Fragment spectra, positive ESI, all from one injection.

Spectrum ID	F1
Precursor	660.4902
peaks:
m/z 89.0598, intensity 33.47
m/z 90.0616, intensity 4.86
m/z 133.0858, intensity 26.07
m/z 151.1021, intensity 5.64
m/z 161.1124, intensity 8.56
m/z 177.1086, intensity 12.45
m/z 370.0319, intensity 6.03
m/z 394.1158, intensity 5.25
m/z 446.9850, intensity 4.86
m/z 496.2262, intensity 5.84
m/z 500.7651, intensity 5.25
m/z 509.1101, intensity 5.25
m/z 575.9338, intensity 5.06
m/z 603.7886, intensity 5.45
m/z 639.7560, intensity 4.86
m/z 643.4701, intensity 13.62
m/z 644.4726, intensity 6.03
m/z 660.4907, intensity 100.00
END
Ion formula probably C32H70NO12+. The call may need more than this one scan. Observed at 428 s.

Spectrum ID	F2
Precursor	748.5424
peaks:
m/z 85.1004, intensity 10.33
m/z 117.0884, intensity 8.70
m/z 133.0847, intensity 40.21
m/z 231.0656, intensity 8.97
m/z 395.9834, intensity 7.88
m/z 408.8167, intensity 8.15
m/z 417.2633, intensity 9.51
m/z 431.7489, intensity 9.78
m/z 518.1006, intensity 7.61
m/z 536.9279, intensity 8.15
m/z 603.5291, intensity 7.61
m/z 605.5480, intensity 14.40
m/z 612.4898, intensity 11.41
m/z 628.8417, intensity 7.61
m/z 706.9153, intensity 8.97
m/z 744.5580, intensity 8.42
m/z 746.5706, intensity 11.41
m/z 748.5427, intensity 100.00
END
Ion formula probably C36H78NO14+. The call may need more than this one scan. Observed at 428 s.

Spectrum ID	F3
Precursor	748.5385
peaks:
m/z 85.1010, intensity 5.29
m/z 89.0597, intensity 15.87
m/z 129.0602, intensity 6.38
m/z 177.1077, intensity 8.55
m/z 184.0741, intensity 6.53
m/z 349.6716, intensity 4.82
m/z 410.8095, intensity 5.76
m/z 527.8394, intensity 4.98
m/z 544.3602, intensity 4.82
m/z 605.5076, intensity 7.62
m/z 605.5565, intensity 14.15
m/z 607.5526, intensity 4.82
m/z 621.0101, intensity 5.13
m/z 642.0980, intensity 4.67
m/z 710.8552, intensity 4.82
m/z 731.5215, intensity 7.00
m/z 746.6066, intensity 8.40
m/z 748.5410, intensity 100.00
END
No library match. Formula: undetermined. Fragments with one fitting formula: 89.0597 C4H9O2+, 85.1010 C6H13+. Observed at 429 s.

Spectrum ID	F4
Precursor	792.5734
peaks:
m/z 89.0594, intensity 8.14
m/z 97.1018, intensity 5.78, ion C7H13+
m/z 168.1082, intensity 6.64
m/z 184.0729, intensity 20.56, ion C5H15NO4P+
m/z 217.1451, intensity 6.43
m/z 339.2850, intensity 9.64
m/z 339.3640, intensity 7.28, ion C23H47O+
m/z 340.2847, intensity 7.71, ion C20H38NO3+
m/z 341.3068, intensity 9.64
m/z 342.3190, intensity 8.56
m/z 530.7424, intensity 6.00
m/z 605.5515, intensity 100.00, ion C39H73O4+
m/z 606.5475, intensity 18.63, ion C38H72NO4+
m/z 607.5513, intensity 16.92
m/z 775.5405, intensity 9.64, ion C42H80O10P+ (NH3 lost)
m/z 788.5685, intensity 6.85
m/z 790.5695, intensity 20.98
m/z 792.5726, intensity 55.91
END
Ion formula probably C42H83NO10P+. Class: Glycerophospholipids. Confidence 0.66. Observed at 429 s.

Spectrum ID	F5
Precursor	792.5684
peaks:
m/z 87.0719, intensity 6.92
m/z 99.1181, intensity 7.34, ion C7H15+
m/z 133.0879, intensity 22.64
m/z 177.1077, intensity 6.29
m/z 222.1068, intensity 7.34
m/z 341.3093, intensity 11.95
m/z 350.2720, intensity 9.22
m/z 429.0820, intensity 6.92
m/z 462.7854, intensity 6.92
m/z 504.7023, intensity 6.50
m/z 511.3711, intensity 8.18, ion C26H56O7P+
m/z 604.5154, intensity 6.92, ion C34H70NO7+
m/z 605.5529, intensity 100.00, ion C39H73O4+
m/z 606.5588, intensity 20.13
m/z 607.5667, intensity 11.11, ion C39H75O4+
m/z 789.5352, intensity 6.29
m/z 790.5323, intensity 14.47
m/z 792.5693, intensity 46.12, ion C42H83NO10P+ precursor
END
Likely the lipid PS 36:0 (C42H82NO10P, [M+H]+). Confidence 0.77. Observed at 430 s.

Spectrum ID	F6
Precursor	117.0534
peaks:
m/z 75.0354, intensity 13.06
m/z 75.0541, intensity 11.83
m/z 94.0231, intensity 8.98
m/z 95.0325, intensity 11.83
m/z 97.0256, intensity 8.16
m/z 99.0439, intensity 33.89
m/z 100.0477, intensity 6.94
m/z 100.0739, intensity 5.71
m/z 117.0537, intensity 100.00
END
Ion formula C5H9O3+; adduct and structure open. A better scan would help confirm this. Observed at 431 s.

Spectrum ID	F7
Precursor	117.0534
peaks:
m/z 75.0495, intensity 4.37
m/z 81.0288, intensity 5.91
m/z 99.0428, intensity 39.60, ion C5H7O2+ (H2O lost)
m/z 106.0139, intensity 10.28
m/z 106.0324, intensity 9.25
m/z 117.0537, intensity 100.00, ion C5H9O3+ precursor
END
C5H9O3+; most likely C5H8O3 as [M+H]+. No structure assigned. A better scan would help confirm this. Confidence 0.89. Observed at 432 s.
Ranked candidates for C5H8O3 [M+H]+: Levulinic acid, CC(=O)CCC(=O)O, p=0.26 | 3-Oxopentanoic acid, CCC(=O)CC(=O)O, p=0.05 | other, p=0.69

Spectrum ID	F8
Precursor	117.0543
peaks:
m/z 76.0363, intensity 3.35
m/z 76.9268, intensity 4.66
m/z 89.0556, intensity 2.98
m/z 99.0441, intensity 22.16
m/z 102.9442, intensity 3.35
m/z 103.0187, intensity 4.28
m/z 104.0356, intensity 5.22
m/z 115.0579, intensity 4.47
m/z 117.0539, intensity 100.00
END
C5H9O3+; most likely C5H8O3 as [M+H]+. No structure assigned. Observed at 433 s.

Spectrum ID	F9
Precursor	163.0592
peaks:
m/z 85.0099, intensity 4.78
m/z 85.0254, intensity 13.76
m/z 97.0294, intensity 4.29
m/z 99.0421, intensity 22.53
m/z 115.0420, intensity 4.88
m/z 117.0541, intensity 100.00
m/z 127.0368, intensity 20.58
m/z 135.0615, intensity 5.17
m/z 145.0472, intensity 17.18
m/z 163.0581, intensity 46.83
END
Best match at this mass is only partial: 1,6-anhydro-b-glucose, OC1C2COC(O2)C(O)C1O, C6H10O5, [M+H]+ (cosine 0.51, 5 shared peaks). Formula candidates: C6H11O5+ 0.71. If right, neutral C6H10O5, [M+H]+. Assuming C6H11O5+: peaks explained: 117.0541 C5H9O3+, 97.0294 C5H5O2+. Mass differences fit CH2O2 to 117.0541, CH2O2 + H2O to 99.0421. Observed at 437 s.

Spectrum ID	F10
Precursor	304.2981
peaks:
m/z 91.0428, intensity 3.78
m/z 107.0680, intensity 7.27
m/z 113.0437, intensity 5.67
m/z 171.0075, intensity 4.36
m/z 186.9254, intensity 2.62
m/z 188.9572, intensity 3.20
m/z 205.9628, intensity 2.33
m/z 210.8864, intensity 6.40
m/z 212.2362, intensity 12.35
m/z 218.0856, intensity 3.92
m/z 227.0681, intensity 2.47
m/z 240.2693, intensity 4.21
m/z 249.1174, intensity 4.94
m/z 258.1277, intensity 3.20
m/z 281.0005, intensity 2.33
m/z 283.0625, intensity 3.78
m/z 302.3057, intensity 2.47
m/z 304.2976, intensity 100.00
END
Ion formula probably C21H38N+. A better scan would help confirm this. Observed at 440 s.

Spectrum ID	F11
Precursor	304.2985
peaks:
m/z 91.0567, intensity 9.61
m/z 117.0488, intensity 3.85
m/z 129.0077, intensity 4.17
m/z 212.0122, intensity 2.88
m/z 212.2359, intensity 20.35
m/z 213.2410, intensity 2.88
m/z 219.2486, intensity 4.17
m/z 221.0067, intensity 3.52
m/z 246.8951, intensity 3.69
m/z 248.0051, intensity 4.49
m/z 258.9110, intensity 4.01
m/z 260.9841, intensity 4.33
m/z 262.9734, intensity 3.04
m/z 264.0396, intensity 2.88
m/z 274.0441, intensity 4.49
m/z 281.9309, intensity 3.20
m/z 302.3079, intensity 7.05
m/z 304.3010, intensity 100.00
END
Ion formula C21H38N+; adduct and structure open. Observed at 441 s.

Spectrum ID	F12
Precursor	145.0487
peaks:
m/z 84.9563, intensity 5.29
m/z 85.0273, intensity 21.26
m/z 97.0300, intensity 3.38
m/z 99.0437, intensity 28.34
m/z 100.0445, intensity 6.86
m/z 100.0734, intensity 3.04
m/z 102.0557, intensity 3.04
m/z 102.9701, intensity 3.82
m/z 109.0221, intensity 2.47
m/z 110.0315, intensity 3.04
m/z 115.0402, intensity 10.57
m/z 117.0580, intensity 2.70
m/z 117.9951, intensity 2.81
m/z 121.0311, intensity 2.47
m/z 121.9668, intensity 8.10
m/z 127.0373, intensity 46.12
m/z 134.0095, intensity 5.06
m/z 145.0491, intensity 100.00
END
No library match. Formula candidates: C6H9O4+ 0.94. If right, neutral C6H8O4, [M+H]+. Assuming C6H9O4+: fragment formulas: 127.0373 C6H7O3+, 99.0437 C5H7O2+, 85.0273 C4H5O2+. Mass differences fit H2O to 127.0373, CH2O2 to 99.0437, C2H4O2 to 85.0273. Observed at 443 s.

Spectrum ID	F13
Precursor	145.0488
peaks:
m/z 81.0188, intensity 3.33, ion CH5O4+ (C5H4 lost)
m/z 81.0334, intensity 2.87, ion C5H5O+ (CH2O2 + H2O lost)
m/z 81.0691, intensity 3.45
m/z 84.0816, intensity 3.79
m/z 84.9579, intensity 15.04
m/z 85.0268, intensity 27.66, ion C4H5O2+ (C2H4O2 lost)
m/z 95.9492, intensity 3.33
m/z 97.0224, intensity 6.77
m/z 98.9869, intensity 2.76
m/z 99.0425, intensity 28.12, ion C5H7O2+ (CH2O2 lost)
m/z 102.0018, intensity 2.98
m/z 103.0331, intensity 2.41
m/z 115.0357, intensity 3.56
m/z 120.9793, intensity 2.18
m/z 121.9621, intensity 9.07
m/z 127.0372, intensity 48.68, ion C6H7O3+ (H2O lost)
m/z 134.9881, intensity 3.10
m/z 145.0490, intensity 100.00, ion C6H9O4+ precursor
END
Ion formula probably C6H9O4+. Another ion of the same compound would help confirm this. Confidence 0.79. Observed at 444 s.

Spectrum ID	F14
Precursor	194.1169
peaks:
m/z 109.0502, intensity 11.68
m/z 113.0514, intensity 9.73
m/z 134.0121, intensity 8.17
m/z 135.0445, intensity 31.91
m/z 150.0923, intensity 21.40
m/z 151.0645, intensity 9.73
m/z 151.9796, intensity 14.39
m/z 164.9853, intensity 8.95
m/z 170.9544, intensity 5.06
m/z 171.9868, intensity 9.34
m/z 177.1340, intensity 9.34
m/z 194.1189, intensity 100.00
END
Ion formula probably C11H16NO2+. Observed at 444 s.

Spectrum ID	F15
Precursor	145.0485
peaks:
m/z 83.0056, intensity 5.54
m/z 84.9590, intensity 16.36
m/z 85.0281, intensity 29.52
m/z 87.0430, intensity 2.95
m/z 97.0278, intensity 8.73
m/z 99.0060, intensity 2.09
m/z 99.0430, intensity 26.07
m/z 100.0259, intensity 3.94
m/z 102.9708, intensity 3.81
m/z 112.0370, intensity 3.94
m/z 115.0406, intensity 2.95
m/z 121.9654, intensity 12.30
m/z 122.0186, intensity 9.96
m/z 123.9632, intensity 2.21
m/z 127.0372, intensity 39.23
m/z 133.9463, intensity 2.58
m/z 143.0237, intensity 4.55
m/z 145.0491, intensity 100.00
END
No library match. Formula candidates: C6H9O4+ 0.95. If right, neutral C6H8O4, [M+H]+. Assuming C6H9O4+: main product ions: 127.0372 C6H7O3+, 99.0430 C5H7O2+, 99.0060 C4H3O3+, 97.0278 C5H5O2+, 87.0430 C4H7O2+, 85.0281 C4H5O2+. Mass differences fit H2O to 127.0372, CH2O2 to 99.0430, C2H4O2 to 85.0281. Observed at 445 s.

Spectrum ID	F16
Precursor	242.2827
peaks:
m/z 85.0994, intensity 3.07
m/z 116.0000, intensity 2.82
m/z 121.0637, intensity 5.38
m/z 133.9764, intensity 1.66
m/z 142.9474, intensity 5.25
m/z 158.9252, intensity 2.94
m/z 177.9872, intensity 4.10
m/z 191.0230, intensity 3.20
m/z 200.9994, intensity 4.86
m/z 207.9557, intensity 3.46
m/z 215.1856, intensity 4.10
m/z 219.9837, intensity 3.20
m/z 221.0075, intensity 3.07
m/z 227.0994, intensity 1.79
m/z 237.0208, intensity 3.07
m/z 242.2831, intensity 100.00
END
Ion formula probably C16H36N+. A better scan would help confirm this. Observed at 453 s.

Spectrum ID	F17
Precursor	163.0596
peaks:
m/z 83.0471, intensity 8.67
m/z 85.0284, intensity 6.02, ion C4H5O2+ (C2H6O3 lost)
m/z 97.0280, intensity 7.14, ion C5H5O2+ (CH6O3 lost)
m/z 99.0432, intensity 54.83, ion C5H7O2+ (CH2O2 + H2O lost)
m/z 101.0205, intensity 5.18
m/z 105.0314, intensity 4.61
m/z 115.0407, intensity 9.79
m/z 117.0536, intensity 100.00, ion C5H9O3+ (CH2O2 lost)
m/z 118.0582, intensity 7.97
m/z 127.0373, intensity 20.84, ion C6H7O3+ (2 H2O lost)
m/z 128.0233, intensity 8.67
m/z 128.0438, intensity 6.71
m/z 145.0473, intensity 23.63
m/z 163.0604, intensity 55.52, ion C6H11O5+ precursor
END
Ion formula C6H11O5+; adduct and structure open. A better scan would help confirm this. Confidence 0.98. Observed at 454 s.

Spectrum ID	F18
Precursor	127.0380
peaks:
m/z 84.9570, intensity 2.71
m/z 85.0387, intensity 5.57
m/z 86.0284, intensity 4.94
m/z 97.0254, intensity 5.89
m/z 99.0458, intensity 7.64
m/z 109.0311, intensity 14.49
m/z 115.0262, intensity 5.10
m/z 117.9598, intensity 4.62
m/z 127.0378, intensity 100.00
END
Ion formula probably C6H7O3+. A better scan would help confirm this. Observed at 456 s.

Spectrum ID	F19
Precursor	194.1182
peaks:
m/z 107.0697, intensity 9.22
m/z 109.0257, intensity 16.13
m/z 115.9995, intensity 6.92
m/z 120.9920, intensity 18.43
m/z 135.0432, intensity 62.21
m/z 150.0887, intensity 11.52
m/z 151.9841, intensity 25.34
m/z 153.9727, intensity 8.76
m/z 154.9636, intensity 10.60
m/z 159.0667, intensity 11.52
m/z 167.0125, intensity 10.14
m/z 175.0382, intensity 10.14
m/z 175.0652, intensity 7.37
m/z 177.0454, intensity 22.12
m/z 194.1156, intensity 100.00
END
Ion formula probably C11H16NO2+. A better scan would help confirm this. Observed at 458 s.

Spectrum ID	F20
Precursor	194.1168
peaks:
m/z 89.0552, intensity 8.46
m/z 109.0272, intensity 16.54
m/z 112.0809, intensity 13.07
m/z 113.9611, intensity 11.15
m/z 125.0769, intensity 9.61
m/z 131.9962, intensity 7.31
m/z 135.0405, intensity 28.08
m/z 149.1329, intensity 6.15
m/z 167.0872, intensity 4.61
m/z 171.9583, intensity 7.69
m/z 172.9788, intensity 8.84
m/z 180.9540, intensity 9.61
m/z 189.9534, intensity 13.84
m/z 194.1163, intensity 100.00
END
Ion formula probably C11H16NO2+. A better scan would help confirm this. Observed at 463 s.

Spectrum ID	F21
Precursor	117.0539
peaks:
m/z 99.0438, intensity 32.40, ion C5H7O2+ (H2O lost)
m/z 104.0350, intensity 3.91
m/z 105.9336, intensity 4.10
m/z 117.0543, intensity 100.00, ion C5H9O3+ precursor
END
C5H9O3+; most likely C5H8O3 as [M+H]+. No structure assigned. Confidence 0.86. Observed at 465 s.
Ranked candidates for C5H8O3 [M+H]+: Levulinic acid, CC(=O)CCC(=O)O, p=0.26 | other, p=0.74

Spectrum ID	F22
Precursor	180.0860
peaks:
m/z 85.0299, intensity 7.31
m/z 101.0951, intensity 6.13
m/z 103.0332, intensity 4.35
m/z 117.0541, intensity 26.49, ion C5H9O3+ (CH5NO2 lost)
m/z 118.0599, intensity 3.75
m/z 121.0365, intensity 4.74
m/z 123.0994, intensity 3.36
m/z 133.0454, intensity 3.95
m/z 138.0417, intensity 3.95
m/z 138.0893, intensity 5.33
m/z 145.0496, intensity 22.73, ion C6H9O4+ (H2O + NH3 lost)
m/z 162.0918, intensity 10.08
m/z 163.0598, intensity 79.44, ion C6H11O5+ (NH3 lost)
m/z 163.1295, intensity 12.45
m/z 163.1695, intensity 6.72
m/z 180.0866, intensity 100.00, ion C6H14NO5+ precursor
END
C6H14NO5+; most likely C6H10O5 as [M+NH4]+. No structure assigned. A better scan would help confirm this. Confidence 0.93. Observed at 472 s.
Ranked candidates for C6H10O5 [M+NH4]+: 1,6-anhydro-b-glucose, OC1C2COC(O2)C(O)C1O, p=0.14 | 1,5-Anhydro-fructose, O=C1COC(CO)C(O)C1O, p=0.08 | 3,4,5-trihydroxy-6-methyloxan-2-one, CC1OC(=O)C(O)C(O)C1O, p=0.06 | 3,4,5-trihydroxy-3-methyloxan-2-one, CC1(O)C(=O)OCC(O)C1O, p=0.03 | other, p=0.69

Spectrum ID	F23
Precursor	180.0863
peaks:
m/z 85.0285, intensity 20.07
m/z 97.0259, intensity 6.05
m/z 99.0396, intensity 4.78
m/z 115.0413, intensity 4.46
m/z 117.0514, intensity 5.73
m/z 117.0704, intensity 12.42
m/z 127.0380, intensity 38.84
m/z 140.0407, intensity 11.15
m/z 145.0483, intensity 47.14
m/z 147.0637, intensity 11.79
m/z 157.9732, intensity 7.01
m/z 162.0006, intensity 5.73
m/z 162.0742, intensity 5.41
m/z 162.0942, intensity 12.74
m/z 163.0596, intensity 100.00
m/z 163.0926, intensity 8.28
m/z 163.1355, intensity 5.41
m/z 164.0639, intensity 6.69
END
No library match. Formula: undetermined. Mass differences fit NH3 to 163.0596, H2O + NH3 to 145.0483. Fragments with one fitting formula: 117.0704 C9H9+. Observed at 474 s.

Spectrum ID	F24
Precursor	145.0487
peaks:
m/z 81.0337, intensity 16.41, ion C5H5O+ (CH2O2 + H2O lost)
m/z 84.9596, intensity 11.19
m/z 85.0273, intensity 10.69, ion C4H5O2+ (C2H4O2 lost)
m/z 97.0295, intensity 3.05, ion C5H5O2+ (CH4O2 lost)
m/z 99.0423, intensity 26.22
m/z 100.0385, intensity 2.67
m/z 100.0479, intensity 3.69
m/z 102.0203, intensity 3.69
m/z 102.9714, intensity 8.27
m/z 109.0276, intensity 4.32, ion C6H5O2+ (2 H2O lost)
m/z 117.0525, intensity 5.98
m/z 122.0195, intensity 2.80
m/z 127.0393, intensity 38.55, ion C6H7O3+ (H2O lost)
m/z 129.0604, intensity 2.29
m/z 132.9998, intensity 4.58
m/z 138.0590, intensity 3.31
m/z 143.0337, intensity 4.07
m/z 145.0481, intensity 100.00, ion C6H9O4+ precursor
END
Ion formula probably C6H9O4+. Possibly formed in the source. Confidence 0.77. Observed at 475 s.

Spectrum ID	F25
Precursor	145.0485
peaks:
m/z 81.0337, intensity 8.09, ion C5H5O+ (CH2O2 + H2O lost)
m/z 83.0103, intensity 7.31
m/z 83.0350, intensity 2.87
m/z 84.0422, intensity 3.39
m/z 84.9535, intensity 4.05
m/z 85.0318, intensity 10.31
m/z 87.0467, intensity 4.70
m/z 97.0281, intensity 4.31, ion C5H5O2+ (CH4O2 lost)
m/z 98.0312, intensity 4.57
m/z 99.0427, intensity 27.81, ion C5H7O2+ (CH2O2 lost)
m/z 100.0280, intensity 3.00
m/z 102.9663, intensity 3.13
m/z 109.0249, intensity 3.92
m/z 121.9533, intensity 3.92
m/z 126.9990, intensity 3.13
m/z 127.0390, intensity 57.96, ion C6H7O3+ (H2O lost)
m/z 136.9534, intensity 3.13
m/z 145.0482, intensity 100.00, ion C6H9O4+ precursor
END
Ion formula probably C6H9O4+. Another ion of the same compound would help confirm this. Confidence 0.63. Observed at 477 s.

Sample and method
Organism: Homo sapiens
Instrument: maXis
Run details: blank injection
Method: Bruker maXis Impact II, C18 reversed-phase LC-MS/MS
Clinical group: cystic fibrosis
Material: sputum
Extract: ethyl acetate and methanol
Study: Longitudinal CF Sputum Samples
